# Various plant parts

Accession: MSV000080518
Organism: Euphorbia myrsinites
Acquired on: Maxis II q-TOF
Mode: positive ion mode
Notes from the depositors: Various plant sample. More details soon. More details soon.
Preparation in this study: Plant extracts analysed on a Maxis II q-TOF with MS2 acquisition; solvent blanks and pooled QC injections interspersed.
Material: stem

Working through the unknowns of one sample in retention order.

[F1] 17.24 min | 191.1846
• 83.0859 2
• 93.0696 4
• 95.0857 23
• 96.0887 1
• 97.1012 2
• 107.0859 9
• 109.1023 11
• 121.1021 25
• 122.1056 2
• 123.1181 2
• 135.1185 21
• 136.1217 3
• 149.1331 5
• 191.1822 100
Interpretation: No annotation.

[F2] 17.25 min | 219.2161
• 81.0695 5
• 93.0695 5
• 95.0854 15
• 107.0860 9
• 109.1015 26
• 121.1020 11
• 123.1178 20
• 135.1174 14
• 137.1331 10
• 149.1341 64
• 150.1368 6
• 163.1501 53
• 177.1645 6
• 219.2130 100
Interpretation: No confident match or formula.

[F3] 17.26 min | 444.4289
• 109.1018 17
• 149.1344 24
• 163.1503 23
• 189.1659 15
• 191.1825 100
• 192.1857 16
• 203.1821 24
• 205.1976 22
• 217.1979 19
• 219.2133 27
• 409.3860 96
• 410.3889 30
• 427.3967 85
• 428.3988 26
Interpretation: By mass alone: 109.1018 C8H13+.

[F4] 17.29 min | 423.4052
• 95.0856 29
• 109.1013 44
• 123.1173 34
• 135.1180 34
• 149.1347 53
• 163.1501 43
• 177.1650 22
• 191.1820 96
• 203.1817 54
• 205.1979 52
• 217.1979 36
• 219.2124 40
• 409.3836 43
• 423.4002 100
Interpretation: By mass alone: 135.1180 C10H15+, 123.1173 C9H15+.

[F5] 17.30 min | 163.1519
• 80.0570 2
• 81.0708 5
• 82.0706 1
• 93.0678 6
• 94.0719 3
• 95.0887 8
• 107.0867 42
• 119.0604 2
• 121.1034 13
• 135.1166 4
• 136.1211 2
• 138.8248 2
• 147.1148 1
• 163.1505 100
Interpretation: Mass differences fit C5H8 to 95.0887.

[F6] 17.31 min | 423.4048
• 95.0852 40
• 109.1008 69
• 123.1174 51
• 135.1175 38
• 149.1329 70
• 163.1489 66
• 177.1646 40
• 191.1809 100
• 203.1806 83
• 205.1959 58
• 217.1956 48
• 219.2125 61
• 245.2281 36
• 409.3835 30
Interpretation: By mass alone: 163.1489 C12H19+, 149.1329 C11H17+, 135.1175 C10H15+, 123.1174 C9H15+.

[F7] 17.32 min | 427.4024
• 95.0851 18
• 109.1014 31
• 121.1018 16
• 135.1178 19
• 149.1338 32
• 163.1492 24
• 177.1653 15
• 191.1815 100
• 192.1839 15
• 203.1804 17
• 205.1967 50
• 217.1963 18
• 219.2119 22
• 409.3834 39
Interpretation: By mass alone: 163.1492 C12H19+, 149.1338 C11H17+, 135.1178 C10H15+, 121.1018 C9H13+.

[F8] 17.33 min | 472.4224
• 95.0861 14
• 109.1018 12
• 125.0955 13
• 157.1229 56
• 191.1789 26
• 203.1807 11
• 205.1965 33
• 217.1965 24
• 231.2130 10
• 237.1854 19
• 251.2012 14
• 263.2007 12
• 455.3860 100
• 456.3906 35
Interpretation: By mass alone: 109.1018 C8H13+, 95.0861 C7H11+.

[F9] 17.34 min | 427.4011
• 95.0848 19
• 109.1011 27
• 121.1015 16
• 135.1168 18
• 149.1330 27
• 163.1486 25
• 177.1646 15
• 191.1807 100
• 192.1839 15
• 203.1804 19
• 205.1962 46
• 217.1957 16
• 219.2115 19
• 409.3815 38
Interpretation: By mass alone: 163.1486 C12H19+, 149.1330 C11H17+, 121.1015 C9H13+.

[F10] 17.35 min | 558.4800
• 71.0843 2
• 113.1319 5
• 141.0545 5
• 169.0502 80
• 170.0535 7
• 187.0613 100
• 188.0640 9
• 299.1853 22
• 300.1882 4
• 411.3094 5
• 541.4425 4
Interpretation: Tentative composition C34H65NNaO3+. Another ion of the same compound would help confirm this.

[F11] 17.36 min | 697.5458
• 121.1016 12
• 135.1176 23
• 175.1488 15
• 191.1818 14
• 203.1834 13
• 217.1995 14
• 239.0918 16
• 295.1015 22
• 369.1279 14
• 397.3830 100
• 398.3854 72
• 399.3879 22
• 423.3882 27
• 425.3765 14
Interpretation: By mass alone: 135.1176 C10H15+, 121.1016 C9H13+.

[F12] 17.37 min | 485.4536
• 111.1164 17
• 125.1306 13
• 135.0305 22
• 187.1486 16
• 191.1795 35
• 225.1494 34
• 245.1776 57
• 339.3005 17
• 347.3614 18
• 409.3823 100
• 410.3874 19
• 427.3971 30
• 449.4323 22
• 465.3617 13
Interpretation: Mass differences fit 2 H2O to 449.4323. By mass alone: 125.1306 C9H17+, 111.1164 C8H15+.

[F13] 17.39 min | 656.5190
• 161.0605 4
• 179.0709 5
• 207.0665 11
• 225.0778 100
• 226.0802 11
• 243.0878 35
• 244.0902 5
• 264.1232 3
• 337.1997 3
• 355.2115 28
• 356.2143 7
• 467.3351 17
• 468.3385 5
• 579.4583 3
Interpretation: Tentative composition C37H70NO8+. Class: Carboxylic acids and derivatives. (p = 0.82).
Fragment ions: 467.3351 C27H47O6+ | 355.2115 C19H31O6+ | 243.0878 C11H15O6+ | 207.0665 C11H11O4+ | 179.0709 C10H11O3+

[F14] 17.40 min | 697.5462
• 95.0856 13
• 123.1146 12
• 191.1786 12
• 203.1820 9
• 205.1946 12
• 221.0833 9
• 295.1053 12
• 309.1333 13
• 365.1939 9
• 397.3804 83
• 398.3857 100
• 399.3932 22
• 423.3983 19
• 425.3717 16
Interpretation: Not annotated.

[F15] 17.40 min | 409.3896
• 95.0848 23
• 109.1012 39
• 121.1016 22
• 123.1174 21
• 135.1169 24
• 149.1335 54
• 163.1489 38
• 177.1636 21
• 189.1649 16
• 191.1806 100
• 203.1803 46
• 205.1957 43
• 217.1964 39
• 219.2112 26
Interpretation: Tentative composition C26H50NO2+. The selected precursor is its M+1 isotope peak. (p = 0.86)

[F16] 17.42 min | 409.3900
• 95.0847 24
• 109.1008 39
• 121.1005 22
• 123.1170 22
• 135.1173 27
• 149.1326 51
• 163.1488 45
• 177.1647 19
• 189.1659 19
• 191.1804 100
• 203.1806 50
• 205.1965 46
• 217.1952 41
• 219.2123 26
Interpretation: Tentative composition C26H50NO2+. The selected precursor is its M+1 isotope peak. (p = 0.75)

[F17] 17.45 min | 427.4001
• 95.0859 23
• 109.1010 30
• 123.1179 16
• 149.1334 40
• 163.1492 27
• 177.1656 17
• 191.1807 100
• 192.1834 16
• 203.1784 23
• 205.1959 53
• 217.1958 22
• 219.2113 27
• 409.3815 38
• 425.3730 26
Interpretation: By mass alone: 163.1492 C12H19+, 149.1334 C11H17+, 123.1179 C9H15+, 95.0859 C7H11+.

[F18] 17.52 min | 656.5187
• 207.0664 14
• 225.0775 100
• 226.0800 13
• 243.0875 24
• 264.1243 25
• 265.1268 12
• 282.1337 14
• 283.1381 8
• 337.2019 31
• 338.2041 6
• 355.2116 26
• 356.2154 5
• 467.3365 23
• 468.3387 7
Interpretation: Tentative composition C37H70NO8+. Class: Carboxylic acids and derivatives. (p = 0.82).
Fragment ions: 467.3365 C27H47O6+ | 355.2116 C19H31O6+ | 337.2019 C19H29O5+ | 283.1381 C11H23O8+ | 282.1337 C14H20NO5+ | 264.1243 C14H18NO4+ | 243.0875 C11H15O6+ | 207.0664 C11H11O4+

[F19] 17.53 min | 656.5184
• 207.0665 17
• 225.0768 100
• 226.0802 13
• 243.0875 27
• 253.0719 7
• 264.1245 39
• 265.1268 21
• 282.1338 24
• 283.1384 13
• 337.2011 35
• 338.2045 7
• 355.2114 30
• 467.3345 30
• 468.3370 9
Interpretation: Tentative composition C37H70NO8+. Class: Carboxylic acids and derivatives. (p = 0.82).
Fragment ions: 467.3345 C27H47O6+ | 355.2114 C19H31O6+ | 337.2011 C19H29O5+ | 283.1384 C11H23O8+ | 282.1338 C14H20NO5+ | 265.1268 C11H21O7+ | 264.1245 C14H18NO4+ | 253.0719 C12H13O6+ | 243.0875 C11H15O6+ | 225.0768 C11H13O5+ | 207.0665 C11H11O4+

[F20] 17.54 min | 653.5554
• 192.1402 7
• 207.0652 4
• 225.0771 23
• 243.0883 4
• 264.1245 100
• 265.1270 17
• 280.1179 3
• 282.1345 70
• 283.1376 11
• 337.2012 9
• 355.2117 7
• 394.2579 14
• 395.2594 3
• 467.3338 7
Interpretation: Tentative composition C39H74NO6+. The selected precursor is its M+1 isotope peak. (p = 0.63)

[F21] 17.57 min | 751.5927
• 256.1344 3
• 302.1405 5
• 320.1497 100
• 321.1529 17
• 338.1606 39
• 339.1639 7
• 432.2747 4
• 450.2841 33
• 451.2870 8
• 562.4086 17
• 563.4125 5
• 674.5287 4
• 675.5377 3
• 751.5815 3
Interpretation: Tentative composition C48H79O6+. Another ion of the same compound would help confirm this. Much of the strong signal is not assigned to this ion.

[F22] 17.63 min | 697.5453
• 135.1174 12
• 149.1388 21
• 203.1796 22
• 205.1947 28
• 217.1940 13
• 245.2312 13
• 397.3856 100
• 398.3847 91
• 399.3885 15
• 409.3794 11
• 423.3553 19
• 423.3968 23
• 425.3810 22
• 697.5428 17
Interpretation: By mass alone: 149.1388 C5H17N4O+, 135.1174 C10H15+.

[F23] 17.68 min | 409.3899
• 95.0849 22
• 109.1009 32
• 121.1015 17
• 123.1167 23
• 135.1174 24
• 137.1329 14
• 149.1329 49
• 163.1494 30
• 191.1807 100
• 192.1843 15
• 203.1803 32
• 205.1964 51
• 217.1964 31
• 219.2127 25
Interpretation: The ion at 205.1964 would be the monomer if this is a proton-bound dimer. By mass alone: 163.1494 C12H19+, 149.1329 C11H17+, 137.1329 C10H17+, 135.1174 C10H15+, 121.1015 C9H13+.

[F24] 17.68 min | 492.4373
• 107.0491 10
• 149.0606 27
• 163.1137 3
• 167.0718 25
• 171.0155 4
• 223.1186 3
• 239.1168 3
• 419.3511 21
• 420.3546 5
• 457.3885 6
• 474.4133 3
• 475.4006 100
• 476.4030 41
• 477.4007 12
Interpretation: Tentative composition C29H59NNaO3+. Another ion of the same compound would help confirm this.

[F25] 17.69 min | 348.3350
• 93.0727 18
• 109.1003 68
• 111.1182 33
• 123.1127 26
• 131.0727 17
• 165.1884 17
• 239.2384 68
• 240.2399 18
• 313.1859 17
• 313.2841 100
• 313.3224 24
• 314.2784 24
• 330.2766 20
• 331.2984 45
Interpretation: By mass alone: 111.1182 C8H15+.

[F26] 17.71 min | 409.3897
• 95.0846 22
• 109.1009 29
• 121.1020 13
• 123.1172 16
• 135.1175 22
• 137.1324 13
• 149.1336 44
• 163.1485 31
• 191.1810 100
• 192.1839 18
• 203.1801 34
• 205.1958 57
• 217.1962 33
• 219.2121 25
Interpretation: The ion at 205.1958 would be the monomer if this is a proton-bound dimer. By mass alone: 163.1485 C12H19+, 149.1336 C11H17+, 135.1175 C10H15+, 123.1172 C9H15+, 121.1020 C9H13+.

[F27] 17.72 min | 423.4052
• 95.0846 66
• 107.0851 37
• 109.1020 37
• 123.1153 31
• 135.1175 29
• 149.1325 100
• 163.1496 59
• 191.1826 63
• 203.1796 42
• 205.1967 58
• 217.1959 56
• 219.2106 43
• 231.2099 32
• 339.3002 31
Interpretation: By mass alone: 163.1496 C12H19+, 135.1175 C10H15+, 109.1020 C8H13+.

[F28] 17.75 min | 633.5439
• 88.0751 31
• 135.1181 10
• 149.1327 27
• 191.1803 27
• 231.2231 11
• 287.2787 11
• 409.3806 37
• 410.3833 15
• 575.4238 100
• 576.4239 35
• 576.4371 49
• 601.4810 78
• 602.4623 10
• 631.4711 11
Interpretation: By mass alone: 149.1327 C11H17+, 135.1181 C10H15+, 88.0751 C4H10NO+.

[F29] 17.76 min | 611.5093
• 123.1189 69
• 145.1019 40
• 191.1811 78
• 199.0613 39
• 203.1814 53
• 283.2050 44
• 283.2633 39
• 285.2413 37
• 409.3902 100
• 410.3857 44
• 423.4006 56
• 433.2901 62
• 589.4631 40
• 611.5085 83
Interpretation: Tentative composition C40H67O4+. A better scan would help confirm this. Much of the strong signal is not assigned to this ion.
